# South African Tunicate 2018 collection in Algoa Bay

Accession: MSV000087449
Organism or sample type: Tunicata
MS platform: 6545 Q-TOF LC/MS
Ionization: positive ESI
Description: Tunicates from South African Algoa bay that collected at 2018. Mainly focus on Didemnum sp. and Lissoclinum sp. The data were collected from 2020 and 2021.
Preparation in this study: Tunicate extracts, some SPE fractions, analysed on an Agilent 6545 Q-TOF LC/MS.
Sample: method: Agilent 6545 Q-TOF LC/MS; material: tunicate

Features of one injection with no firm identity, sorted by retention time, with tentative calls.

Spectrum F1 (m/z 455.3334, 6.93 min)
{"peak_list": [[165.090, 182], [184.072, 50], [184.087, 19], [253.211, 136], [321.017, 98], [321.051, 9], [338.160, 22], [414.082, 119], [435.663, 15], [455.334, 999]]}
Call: Tentative composition C24H48NaO6+. This scan alone may not settle the call.

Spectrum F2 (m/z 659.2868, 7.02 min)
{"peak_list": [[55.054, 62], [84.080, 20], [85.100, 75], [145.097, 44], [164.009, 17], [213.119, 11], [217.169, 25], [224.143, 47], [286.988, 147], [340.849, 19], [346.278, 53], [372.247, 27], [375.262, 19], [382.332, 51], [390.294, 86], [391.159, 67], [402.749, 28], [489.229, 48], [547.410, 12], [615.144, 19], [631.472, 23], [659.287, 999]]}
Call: Low-mass fragments fit 145.097 C6H13N2O2+, 85.100 C6H13+, 84.080 C5H10N+, 55.054 C4H7+.

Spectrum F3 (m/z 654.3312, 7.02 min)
{"peak_list": [[71.084, 35], [115.076, 31], [126.029, 27], [526.176, 39], [581.239, 170, "C29H43O8P2+ (C4H11N lost)"], [582.240, 75], [586.424, 26], [637.304, 999, "C33H51O8P2+ (NH3 lost)"], [638.309, 433], [639.309, 67]]}
Call: Tentative composition C33H54NO8P2+. This scan alone may not settle the call. (p = 0.73).
Possible structures for C33H50O8P2 [M+NH4]+ (probability): 0.26 CC(C)(C)c1ccc(OP2(=O)OCC3(CO2)COP(=O)(Oc2ccc(C(C)(C)C)cc2C(C)(C)C)OC3)c(C(C)(C)C)c1; 0.74 not listed

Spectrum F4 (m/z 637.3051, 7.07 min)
{"peak_list": [[57.070, 669, "C4H9+"], [58.073, 175], [70.064, 37], [83.050, 133], [84.052, 33], [91.054, 30], [104.108, 55], [105.070, 48, "C8H9+"], [119.088, 31], [147.116, 229, "C11H15+"], [151.016, 64], [163.015, 149, "C5H8O4P+"], [189.090, 37], [204.099, 38], [214.156, 37], [227.045, 100, "C10H12O4P+"], [239.046, 222, "C11H12O4P+"], [260.986, 37], [283.109, 39], [295.111, 84, "C22H15O+"], [295.142, 32], [303.306, 29], [337.023, 999, "C11H15O8P2+"], [338.026, 85], [393.086, 633, "C15H23O8P2+"], [393.782, 35], [394.089, 123], [413.054, 59, "C17H19O8P2+"], [469.120, 124], [470.120, 54], [525.081, 31], [525.180, 708, "C25H35O8P2+ (C8H16 lost)"], [526.182, 222], [581.240, 737, "C29H43O8P2+ (C4H8 lost)"], [582.242, 262], [583.248, 38]]}
Call: Tentative composition C33H51O8P2+. (p = 0.58)

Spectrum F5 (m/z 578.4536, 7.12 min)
{"peak_list": [[56.059, 85], [57.070, 41, "C4H9+"], [60.081, 166, "C3H10N+"], [71.084, 55], [85.101, 68, "C6H13+"], [86.097, 157, "C5H12N+"], [87.044, 78, "C4H7O2+"], [87.099, 52], [89.060, 66], [95.083, 60], [103.040, 76], [104.106, 999, "C5H14NO+"], [105.110, 41], [124.999, 209, "C2H6O4P+"], [133.083, 67], [136.122, 39], [145.099, 101], [147.117, 60, "C11H15+"], [184.073, 359], [185.075, 53], [191.176, 111], [258.108, 89, "C8H21NO6P+"], [313.090, 45], [350.305, 23], [351.237, 34], [469.118, 23], [507.186, 24], [560.337, 57], [562.435, 30]]}
Call: A weak lead: LPC O-23:1, C31H64NO6P, [M+H]+. (p = 0.54)

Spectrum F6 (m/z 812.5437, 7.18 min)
{"peak_list": [[57.070, 217, "C4H9+"], [69.069, 108], [72.080, 160, "C4H10N+"], [75.044, 112, "C3H7O2+"], [79.053, 57], [80.056, 47], [85.102, 118, "C6H13+"], [86.059, 92, "C4H8NO+"], [86.097, 787, "C5H12N+"], [87.100, 78], [91.051, 45], [95.087, 48], [97.028, 64, "C5H5O2+"], [123.003, 64], [125.000, 177], [131.087, 56], [137.058, 263], [142.049, 55, "C6H8NO3+"], [147.117, 88, "C11H15+"], [154.062, 79], [166.087, 45, "C9H12NO2+"], [184.073, 999], [193.155, 114], [215.141, 51, "C15H19O+"], [291.137, 44], [291.231, 73, "C19H31O2+"], [308.139, 45], [333.141, 57], [344.142, 49], [375.204, 53, "C20H33NaO3P+"], [404.269, 54], [433.209, 130], [523.285, 81], [560.356, 69], [629.476, 361], [630.477, 306]]}
Call: Tentative composition C42H80NNaO10P+. Another ion of the same compound would help confirm this. (p = 0.89)

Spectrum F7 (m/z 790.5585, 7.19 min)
{"peak_list": [[68.049, 133, "C4H6N+"], [72.081, 27], [86.097, 53], [100.112, 99, "C6H14N+"], [164.077, 132], [184.073, 801], [186.077, 24], [296.203, 53], [452.165, 25], [453.202, 83], [506.302, 29], [524.269, 90], [593.278, 73], [635.247, 81], [649.563, 38], [666.517, 39], [703.493, 42], [706.825, 41], [707.366, 95], [731.329, 69], [736.779, 61], [740.881, 30], [741.573, 21], [754.544, 16], [760.563, 23], [761.445, 22], [774.590, 33], [776.458, 21], [778.386, 16], [790.558, 999, "precursor"]]}
Call: Probably PC 34:2;O2, C42H80NO10P, as [M+H]+. (p = 0.75)

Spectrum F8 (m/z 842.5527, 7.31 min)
{"peak_list": [[71.071, 28], [72.080, 26], [79.053, 51], [80.058, 60], [83.085, 21], [86.096, 114, "C5H12N+"], [98.096, 61, "C6H12N+"], [104.105, 92], [116.105, 41], [125.000, 66, "C2H6O4P+"], [131.082, 36], [132.102, 35], [146.979, 55], [166.063, 72, "C5H13NO3P+"], [171.103, 47], [184.073, 999], [185.987, 39], [198.079, 28], [202.120, 57], [232.175, 33], [282.096, 20], [296.155, 47], [319.185, 34], [500.408, 22], [659.490, 116], [660.490, 149], [661.523, 27], [662.506, 24], [663.514, 36], [787.059, 36], [826.008, 26]]}
Call: Tentative composition C45H81NO11P+. Likely class: Glycerophospholipids. (p = 0.83)

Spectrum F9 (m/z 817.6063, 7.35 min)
{"peak_list": [[90.976, 58], [104.105, 67], [118.086, 90, "C5H12NO2+"], [145.068, 62], [184.073, 999], [185.075, 112], [186.077, 170], [553.217, 37], [724.852, 24], [760.525, 24], [761.474, 60], [764.507, 26], [771.401, 52], [783.588, 29], [785.508, 36], [786.570, 21], [802.536, 77], [803.532, 43], [803.918, 31], [817.605, 467, "precursor"]]}
Call: Tentative composition C44H86N2O9P+. (p = 0.58)

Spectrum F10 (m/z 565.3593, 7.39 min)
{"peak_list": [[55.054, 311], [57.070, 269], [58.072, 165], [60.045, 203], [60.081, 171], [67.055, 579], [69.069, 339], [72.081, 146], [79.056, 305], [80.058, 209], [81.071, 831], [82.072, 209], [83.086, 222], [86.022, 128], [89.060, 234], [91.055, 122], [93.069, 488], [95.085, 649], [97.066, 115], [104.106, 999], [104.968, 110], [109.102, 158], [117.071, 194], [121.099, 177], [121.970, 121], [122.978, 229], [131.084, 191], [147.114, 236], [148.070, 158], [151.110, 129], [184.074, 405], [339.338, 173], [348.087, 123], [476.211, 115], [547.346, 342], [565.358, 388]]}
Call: Mass differences fit H2O to 547.346. Low-mass fragments fit 109.102 C8H13+, 95.085 C7H11+, 93.069 C7H9+, 89.060 C4H9O2+, 83.086 C6H11+, 81.071 C6H9+, 72.081 C4H10N+, 69.069 C5H9+, 67.055 C5H7+, 60.081 C3H10N+, 60.045 C2H6NO+, 57.070 C4H9+, 55.054 C4H7+. Often a marker: 89.060 (polyethylene glycol unit); isomers are possible.

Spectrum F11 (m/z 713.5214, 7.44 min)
{"peak_list": [[86.097, 75, "C5H12N+"], [142.028, 21], [161.114, 101], [167.142, 46, "C11H19O+"], [177.110, 32], [184.035, 57], [184.073, 999], [185.078, 27], [213.219, 37], [388.250, 25], [415.338, 55], [459.299, 51, "C23H44N2O5P+"], [512.197, 26], [556.333, 27], [573.495, 25], [574.488, 51], [658.450, 37], [663.460, 25], [677.419, 107], [679.380, 31], [713.521, 282, "precursor"]]}
Call: Tentative composition C39H74N2O7P+. (p = 0.70)

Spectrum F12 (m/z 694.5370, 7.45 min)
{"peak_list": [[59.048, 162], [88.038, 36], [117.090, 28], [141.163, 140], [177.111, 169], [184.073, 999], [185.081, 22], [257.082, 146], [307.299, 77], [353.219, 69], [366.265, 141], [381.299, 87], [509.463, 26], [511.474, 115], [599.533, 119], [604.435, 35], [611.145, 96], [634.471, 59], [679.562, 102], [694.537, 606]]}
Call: Low-mass fragments fit 141.163 C10H21+, 59.048 C3H7O+.

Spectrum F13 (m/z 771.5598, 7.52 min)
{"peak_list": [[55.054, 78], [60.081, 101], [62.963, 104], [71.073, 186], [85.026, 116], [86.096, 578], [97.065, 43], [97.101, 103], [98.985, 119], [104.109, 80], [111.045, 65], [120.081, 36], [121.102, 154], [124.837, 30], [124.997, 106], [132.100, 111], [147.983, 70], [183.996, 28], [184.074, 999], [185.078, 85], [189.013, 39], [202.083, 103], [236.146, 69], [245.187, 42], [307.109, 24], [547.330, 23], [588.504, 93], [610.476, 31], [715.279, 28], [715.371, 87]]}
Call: Low-mass fragments fit 97.101 C7H13+, 86.096 C5H12N+, 60.081 C3H10N+, 55.054 C4H7+.

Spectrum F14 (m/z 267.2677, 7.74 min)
{"peak_list": [[56.058, 154], [57.071, 999, "C4H9+"], [58.064, 57], [67.052, 220], [69.070, 51, "C5H9+ (C13H26O lost)"], [71.086, 982, "C5H11+ (C13H24O lost)"], [72.088, 99], [79.055, 293], [81.070, 216, "C6H9+ (C12H26O lost)"], [85.100, 381], [95.085, 774, "C7H11+ (C11H24O lost)"], [109.099, 160], [123.115, 240], [129.069, 196], [153.125, 76], [165.067, 66], [169.100, 149], [209.097, 71], [212.238, 59], [240.267, 98], [252.135, 215]]}
Call: Tentative composition C18H35O+. This scan alone may not settle the call. (p = 0.88)

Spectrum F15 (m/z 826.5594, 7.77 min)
{"peak_list": [[57.070, 27], [86.097, 100, "C5H12N+"], [87.099, 46], [89.060, 47], [99.080, 47, "C6H11O+"], [136.120, 34], [161.135, 20], [164.006, 24], [168.077, 26], [184.073, 999], [185.075, 53], [186.077, 36], [283.130, 23], [445.752, 26], [575.460, 38], [643.490, 513], [644.490, 222], [645.491, 50], [646.511, 21], [647.461, 20], [767.481, 255, "C42H72O10P+ (C3H9N lost)"]]}
Call: Tentative composition C45H81NO10P+. This scan alone may not settle the call. (p = 0.84)

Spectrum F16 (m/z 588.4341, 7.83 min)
{"peak_list": [[71.089, 120], [83.084, 195], [86.096, 878, "C5H12N+"], [89.059, 277], [104.107, 999, "C5H14NO+"], [122.069, 283], [129.053, 45], [146.980, 320], [151.110, 88], [166.086, 406, "C9H12NO2+"], [184.070, 118], [240.172, 160], [295.175, 41], [312.196, 184], [355.299, 233], [395.190, 219], [443.180, 99], [482.268, 113], [489.221, 112], [498.200, 290], [504.417, 23], [512.212, 100], [515.410, 215], [529.361, 516, "C27H55NaO6P+ (C3H9N lost)"], [530.361, 345], [530.521, 123], [530.613, 108], [537.274, 57], [546.256, 74], [570.437, 52]]}
Call: Ion C30H64NNaO6P+, likely [M+Na]+ of C30H64NO6P; structure open. Likely class: Glycerophospholipids. Another ion of the same compound would help confirm this. (p = 0.78)
